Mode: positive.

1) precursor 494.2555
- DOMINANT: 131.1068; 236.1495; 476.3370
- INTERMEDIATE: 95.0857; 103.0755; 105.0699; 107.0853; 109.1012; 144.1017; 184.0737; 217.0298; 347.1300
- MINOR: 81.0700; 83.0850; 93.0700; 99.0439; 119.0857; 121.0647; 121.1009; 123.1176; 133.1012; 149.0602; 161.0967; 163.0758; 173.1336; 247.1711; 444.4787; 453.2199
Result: Fragments with one fitting formula: 144.1017 C7H14NO2+, 133.1012 C10H13+, 131.1068 C7H15O2+, 121.1009 C9H13+, 119.0857 C9H11+, 109.1012 C8H13+, 107.0853 C8H11+, 105.0699 C8H9+, 103.0755 C5H11O2+, 95.0857 C7H11+, 93.0700 C7H9+, 81.0700 C6H9+. Observed at 9.8 min.

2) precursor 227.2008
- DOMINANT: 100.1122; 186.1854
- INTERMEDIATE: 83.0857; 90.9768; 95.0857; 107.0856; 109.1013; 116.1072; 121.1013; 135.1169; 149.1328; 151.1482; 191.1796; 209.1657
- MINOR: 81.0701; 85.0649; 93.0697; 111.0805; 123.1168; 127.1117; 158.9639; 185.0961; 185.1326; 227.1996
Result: Likely formula C14H26O2 ([M+H]+, ion C14H27O2+). Some main peaks are unassigned, so the spectrum may be mixed. Observed at 9.8 min.

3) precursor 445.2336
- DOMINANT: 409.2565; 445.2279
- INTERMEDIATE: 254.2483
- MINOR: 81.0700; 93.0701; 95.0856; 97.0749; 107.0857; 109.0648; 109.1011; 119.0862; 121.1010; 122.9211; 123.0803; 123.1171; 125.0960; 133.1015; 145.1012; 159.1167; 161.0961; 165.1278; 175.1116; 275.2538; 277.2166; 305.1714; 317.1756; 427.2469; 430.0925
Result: Mass differences fit HCl to 409.2565. Fragments with one fitting formula: 109.1011 C8H13+, 81.0700 C6H9+. Observed at 9.8 min.

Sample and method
Source given for the study: environmental samples
Mass spectrometer: Q Exactive
Study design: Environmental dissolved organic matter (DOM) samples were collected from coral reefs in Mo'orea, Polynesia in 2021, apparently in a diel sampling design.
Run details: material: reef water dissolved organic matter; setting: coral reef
Data set: Moorea2021 Diel PearlJam Recharge
Repository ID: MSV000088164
